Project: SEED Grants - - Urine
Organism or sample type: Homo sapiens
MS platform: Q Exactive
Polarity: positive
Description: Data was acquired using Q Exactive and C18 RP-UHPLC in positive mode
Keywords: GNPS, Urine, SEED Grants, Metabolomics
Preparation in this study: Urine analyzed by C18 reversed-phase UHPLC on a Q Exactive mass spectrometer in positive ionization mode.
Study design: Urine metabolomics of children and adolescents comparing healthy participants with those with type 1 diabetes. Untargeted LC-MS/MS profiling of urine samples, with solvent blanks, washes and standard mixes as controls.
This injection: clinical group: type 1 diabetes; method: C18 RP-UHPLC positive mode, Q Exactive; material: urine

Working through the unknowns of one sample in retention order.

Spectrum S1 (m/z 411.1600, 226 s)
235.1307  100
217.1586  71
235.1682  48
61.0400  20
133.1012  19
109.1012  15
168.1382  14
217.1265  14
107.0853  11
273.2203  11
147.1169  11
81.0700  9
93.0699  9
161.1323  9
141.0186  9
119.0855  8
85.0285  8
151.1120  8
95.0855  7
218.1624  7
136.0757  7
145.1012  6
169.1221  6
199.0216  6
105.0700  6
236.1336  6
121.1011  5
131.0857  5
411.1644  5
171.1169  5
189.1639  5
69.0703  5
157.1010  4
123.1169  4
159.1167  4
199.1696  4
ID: Peaks explained: 235.1682 C15H23O2+, 235.1307 C12H20NaO3+, 217.1586 C15H21O+, 133.1012 C10H13+. C18H28NaO9+; most likely C18H28O9 as [M+Na]+. No structure assigned. (p = 0.87)

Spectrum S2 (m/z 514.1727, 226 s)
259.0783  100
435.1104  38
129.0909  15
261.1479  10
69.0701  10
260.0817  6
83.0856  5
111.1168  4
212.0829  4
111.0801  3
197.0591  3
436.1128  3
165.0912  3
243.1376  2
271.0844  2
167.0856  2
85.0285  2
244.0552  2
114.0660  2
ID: By mass alone: 129.0909 C7H13O2+, 69.0701 C5H9+.

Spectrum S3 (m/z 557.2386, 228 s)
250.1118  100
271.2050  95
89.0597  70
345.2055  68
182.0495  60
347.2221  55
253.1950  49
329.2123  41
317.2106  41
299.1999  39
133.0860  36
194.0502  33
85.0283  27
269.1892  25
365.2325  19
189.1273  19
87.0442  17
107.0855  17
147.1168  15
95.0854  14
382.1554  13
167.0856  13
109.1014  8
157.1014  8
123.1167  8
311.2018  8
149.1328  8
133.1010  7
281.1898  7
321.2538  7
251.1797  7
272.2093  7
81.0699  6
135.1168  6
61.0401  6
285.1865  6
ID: By mass alone: 147.1168 C11H15+, 133.0860 C6H13O3+, 109.1014 C8H13+, 107.0855 C8H11+, 95.0854 C7H11+, 89.0597 C4H9O2+, 87.0442 C4H7O2+, 85.0283 C4H5O2+.

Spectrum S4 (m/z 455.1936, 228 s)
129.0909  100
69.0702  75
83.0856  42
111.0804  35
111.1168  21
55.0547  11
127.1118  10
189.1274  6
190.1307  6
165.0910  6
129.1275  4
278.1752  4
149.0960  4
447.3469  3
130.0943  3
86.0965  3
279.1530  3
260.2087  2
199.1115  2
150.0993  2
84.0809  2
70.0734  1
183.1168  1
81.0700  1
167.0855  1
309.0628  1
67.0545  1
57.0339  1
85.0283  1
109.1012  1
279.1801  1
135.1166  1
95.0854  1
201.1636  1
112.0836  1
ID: By mass alone: 129.0909 C7H13O2+, 127.1118 C8H15O+, 111.1168 C8H15+, 111.0804 C7H11O+, 83.0856 C6H11+, 69.0702 C5H9+, 55.0547 C4H7+.

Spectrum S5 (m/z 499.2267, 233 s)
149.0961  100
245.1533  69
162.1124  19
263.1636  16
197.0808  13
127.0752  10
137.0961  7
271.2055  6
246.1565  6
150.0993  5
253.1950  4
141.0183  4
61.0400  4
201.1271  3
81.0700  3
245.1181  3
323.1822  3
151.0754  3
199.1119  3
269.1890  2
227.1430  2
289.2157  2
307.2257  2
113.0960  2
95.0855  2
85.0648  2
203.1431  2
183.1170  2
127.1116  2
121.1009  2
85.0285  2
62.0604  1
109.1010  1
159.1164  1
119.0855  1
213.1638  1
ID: Formula candidates: C23H35N2O10+ (100% of fragment height). By mass alone: 162.1124 C7H16NO3+, 149.0961 C10H13O+, 137.0961 C9H13O+, 127.0752 C7H11O2+.

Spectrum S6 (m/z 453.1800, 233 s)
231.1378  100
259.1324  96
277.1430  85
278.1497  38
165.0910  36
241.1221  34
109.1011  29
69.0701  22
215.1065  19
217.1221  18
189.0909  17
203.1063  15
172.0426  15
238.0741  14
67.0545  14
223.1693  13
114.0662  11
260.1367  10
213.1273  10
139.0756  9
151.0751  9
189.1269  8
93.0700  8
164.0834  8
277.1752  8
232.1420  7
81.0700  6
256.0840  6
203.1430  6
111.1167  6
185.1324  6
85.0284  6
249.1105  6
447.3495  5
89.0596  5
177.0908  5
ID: Formula candidates: C20H29N4O6S+ (100% of fragment height). By mass alone: 114.0662 C4H8N3O+, 111.1167 C8H15+, 109.1011 C8H13+, 93.0700 C7H9+, 85.0284 C4H5O2+, 81.0700 C6H9+, 69.0701 C5H9+, 67.0545 C5H7+.

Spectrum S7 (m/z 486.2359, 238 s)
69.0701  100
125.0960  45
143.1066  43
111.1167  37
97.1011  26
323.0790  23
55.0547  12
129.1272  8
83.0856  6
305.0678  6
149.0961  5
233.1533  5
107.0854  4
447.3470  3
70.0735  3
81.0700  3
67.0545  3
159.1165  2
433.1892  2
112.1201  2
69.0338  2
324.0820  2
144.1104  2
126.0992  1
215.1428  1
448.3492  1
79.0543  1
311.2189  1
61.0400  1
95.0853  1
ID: By mass alone: 143.1066 C8H15O2+, 129.1272 C8H17O+, 125.0960 C8H13O+, 111.1167 C8H15+, 97.1011 C7H13+, 83.0856 C6H11+, 69.0701 C5H9+, 55.0547 C4H7+.

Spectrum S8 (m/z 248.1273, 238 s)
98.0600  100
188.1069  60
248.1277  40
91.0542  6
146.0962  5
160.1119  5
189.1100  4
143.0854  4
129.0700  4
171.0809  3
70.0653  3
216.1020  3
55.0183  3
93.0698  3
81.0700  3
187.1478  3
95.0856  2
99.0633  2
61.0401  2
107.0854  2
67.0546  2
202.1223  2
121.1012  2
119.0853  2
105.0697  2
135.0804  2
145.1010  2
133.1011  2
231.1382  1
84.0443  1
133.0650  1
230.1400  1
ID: Peaks explained: 188.1069 C12H14NO+, 146.0962 C10H12N+, 98.0600 C5H8NO+, 91.0542 C7H7+. Tentatively methyl 2-(6-oxopiperidin-2-yl)-2-phenylacetate, COC(=O)C(c1ccccc1)C1CCCC(=O)N1 (C14H17NO3, [M+H]+). (p = 0.65).
Chance of each structure for C14H17NO3 [M+H]+: methyl 2-(6-oxopiperidin-2-yl)-2-phenylacetate, COC(=O)C(c1ccccc1)C1CCCC(=O)N1, p=0.65; COC(=O)C1(N)CCC(c2ccccc2)CC1=O, p=0.04; none of these, p=0.31

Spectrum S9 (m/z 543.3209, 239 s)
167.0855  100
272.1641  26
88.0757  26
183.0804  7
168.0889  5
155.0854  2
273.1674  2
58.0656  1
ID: Assigned ions: 272.1641 C17H22NO2+, 167.0855 C13H11+. Best ion formula, uncertain: C34H43N2O4+. Class: Benzene and substituted derivatives. (p = 0.69).
Chance of each structure for C17H21NO2 [2M+H]+: Diphenhydramine-N-oxide, C[N+](C)([O-])CCOC(c1ccccc1)c1ccccc1, p=0.30; none of these, p=0.70

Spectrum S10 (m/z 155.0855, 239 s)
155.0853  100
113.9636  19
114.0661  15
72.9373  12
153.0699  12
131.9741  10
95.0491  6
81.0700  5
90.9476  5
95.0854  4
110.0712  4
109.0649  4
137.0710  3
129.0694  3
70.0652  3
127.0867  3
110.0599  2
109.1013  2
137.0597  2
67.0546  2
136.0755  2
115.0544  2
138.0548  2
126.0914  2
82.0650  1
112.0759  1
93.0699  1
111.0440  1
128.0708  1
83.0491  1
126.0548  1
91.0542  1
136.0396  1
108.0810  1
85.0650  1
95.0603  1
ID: By mass alone: 129.0694 C10H9+, 115.0544 C9H7+, 67.0546 C5H7+.

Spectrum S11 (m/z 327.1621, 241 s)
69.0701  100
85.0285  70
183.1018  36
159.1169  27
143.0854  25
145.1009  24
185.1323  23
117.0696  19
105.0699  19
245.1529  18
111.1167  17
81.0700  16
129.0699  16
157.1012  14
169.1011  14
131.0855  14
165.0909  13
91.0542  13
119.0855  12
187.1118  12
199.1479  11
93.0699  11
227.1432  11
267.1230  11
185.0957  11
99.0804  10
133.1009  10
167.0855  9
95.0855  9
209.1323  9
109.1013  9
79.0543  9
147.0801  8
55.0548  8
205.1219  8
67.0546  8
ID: Formula candidates: C17H27O4S+ (100% of fragment height). Top candidate: [M+H]+ of C17H26O4S. Under C17H27O4S+: fragment formulas: 183.1018 C10H15O3+, 159.1169 C12H15+, 145.1009 C11H13+, 143.0854 C11H11+, 85.0285 C4H5O2+, 69.0701 C5H9+.

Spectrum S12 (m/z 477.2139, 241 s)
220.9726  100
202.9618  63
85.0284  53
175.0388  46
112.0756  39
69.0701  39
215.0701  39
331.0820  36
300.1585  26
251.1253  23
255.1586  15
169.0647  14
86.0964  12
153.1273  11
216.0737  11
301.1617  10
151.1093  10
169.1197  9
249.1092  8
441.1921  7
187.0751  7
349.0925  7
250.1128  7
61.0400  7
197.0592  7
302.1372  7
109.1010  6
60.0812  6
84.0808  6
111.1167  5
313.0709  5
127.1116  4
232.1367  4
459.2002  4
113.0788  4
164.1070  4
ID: By mass alone: 153.1273 C10H17O+, 112.0756 C6H10NO+, 109.1010 C8H13+, 86.0964 C5H12N+, 85.0284 C4H5O2+, 84.0808 C5H10N+, 69.0701 C5H9+, 60.0812 C3H10N+.

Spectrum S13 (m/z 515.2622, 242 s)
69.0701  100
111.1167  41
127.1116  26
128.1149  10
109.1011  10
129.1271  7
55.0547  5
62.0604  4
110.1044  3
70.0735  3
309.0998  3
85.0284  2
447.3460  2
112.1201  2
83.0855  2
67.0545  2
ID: Formula candidates: C29H39O8+ (72% of fragment height). Under C29H39O8+: assigned ions: 127.1116 C8H15O+, 111.1167 C8H15+, 69.0701 C5H9+.

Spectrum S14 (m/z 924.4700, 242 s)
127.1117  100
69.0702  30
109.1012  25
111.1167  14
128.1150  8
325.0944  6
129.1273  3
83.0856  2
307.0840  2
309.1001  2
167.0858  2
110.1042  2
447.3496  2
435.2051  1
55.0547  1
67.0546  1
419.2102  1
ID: By mass alone: 127.1117 C8H15O+, 111.1167 C8H15+, 109.1012 C8H13+, 69.0702 C5H9+.

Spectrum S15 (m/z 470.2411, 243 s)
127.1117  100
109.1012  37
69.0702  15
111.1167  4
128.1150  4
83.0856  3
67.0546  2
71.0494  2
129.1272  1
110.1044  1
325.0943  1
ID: Best ion formula, uncertain: C20H40NO9S+. Another ion of the same compound would help confirm this. (p = 0.75)

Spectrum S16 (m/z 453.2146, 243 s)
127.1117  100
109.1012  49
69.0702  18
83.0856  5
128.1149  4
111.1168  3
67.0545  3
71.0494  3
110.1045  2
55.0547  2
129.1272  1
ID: Best ion formula, uncertain: C20H37O9S+. Another ion of the same compound would help confirm this. (p = 0.75)
